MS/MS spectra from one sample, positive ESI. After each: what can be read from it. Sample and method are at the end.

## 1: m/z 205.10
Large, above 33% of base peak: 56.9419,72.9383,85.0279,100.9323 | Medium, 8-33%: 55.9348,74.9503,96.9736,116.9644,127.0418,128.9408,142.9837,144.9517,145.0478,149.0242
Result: Likely inorganic or metal-containing ion. (p = 0.80). Observed at 118 s.

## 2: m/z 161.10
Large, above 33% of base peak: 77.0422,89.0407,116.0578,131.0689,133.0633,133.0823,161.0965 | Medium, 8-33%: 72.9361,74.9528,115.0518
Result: Likely inorganic or metal-containing ion. A better scan would help confirm this. (p = 0.78). Observed at 118 s.

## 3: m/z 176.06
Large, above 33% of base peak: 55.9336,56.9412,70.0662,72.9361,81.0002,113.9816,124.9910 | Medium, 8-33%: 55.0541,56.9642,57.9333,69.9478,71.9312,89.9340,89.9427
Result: Likely inorganic or metal-containing ion. A better scan would help confirm this. (p = 0.78). Observed at 117 s.

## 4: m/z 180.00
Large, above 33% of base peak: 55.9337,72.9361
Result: Likely inorganic or metal-containing ion. A better scan would help confirm this. (p = 0.78). Observed at 119 s.

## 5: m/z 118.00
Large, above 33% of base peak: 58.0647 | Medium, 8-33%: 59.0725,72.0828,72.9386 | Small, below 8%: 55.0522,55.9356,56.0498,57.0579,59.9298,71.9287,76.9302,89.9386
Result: Likely inorganic or metal-containing ion. A better scan would help confirm this. (p = 0.78). Observed at 118 s.

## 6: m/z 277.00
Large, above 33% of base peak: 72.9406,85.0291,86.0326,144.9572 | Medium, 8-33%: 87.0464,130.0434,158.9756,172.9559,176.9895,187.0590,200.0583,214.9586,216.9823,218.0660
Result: Likely inorganic or metal-containing ion. A better scan would help confirm this. (p = 0.78) The spectrum may be mixed. Observed at 118 s.

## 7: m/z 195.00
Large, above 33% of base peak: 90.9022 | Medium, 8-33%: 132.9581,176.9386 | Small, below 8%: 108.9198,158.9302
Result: Likely inorganic or metal-containing ion. (p = 0.80). Observed at 119 s.

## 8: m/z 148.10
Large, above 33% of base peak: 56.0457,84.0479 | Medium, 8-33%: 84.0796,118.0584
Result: Likely inorganic or metal-containing ion. A better scan would help confirm this. (p = 0.73). Observed at 117 s.

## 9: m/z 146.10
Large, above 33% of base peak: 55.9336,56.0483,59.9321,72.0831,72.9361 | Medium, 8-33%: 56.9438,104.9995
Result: Likely inorganic or metal-containing ion. A better scan would help confirm this. (p = 0.78). Observed at 118 s.

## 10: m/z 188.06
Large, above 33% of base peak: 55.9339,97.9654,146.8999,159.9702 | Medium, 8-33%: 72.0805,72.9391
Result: Likely inorganic or metal-containing ion. A better scan would help confirm this. (p = 0.78). Observed at 117 s.

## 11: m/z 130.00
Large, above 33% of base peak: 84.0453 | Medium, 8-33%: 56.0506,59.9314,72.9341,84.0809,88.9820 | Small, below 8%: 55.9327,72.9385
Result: Likely inorganic or metal-containing ion. A better scan would help confirm this. (p = 0.78). Observed at 118 s.

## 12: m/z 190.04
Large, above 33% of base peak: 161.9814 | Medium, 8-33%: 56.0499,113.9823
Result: Likely inorganic or metal-containing ion. A better scan would help confirm this. (p = 0.78). Observed at 117 s.

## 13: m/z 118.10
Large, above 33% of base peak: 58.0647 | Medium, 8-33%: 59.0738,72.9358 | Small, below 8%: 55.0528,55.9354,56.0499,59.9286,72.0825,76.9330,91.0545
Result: Unknown. Observed at 118 s.

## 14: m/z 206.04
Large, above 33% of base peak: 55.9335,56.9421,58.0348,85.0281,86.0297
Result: Likely inorganic or metal-containing ion. A better scan would help confirm this. (p = 0.78). Observed at 117 s.

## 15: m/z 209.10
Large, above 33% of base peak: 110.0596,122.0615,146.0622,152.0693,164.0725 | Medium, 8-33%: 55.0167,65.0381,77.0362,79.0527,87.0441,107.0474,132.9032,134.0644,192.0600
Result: Likely inorganic or metal-containing ion. A better scan would help confirm this. (p = 0.78). Observed at 119 s.

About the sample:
Organism: Mus musculus
Instrument: ABI Sciex 5600 TripleTOF
Material: serum
Genotype: wild type
Treatment: none (chow diet)
Sample: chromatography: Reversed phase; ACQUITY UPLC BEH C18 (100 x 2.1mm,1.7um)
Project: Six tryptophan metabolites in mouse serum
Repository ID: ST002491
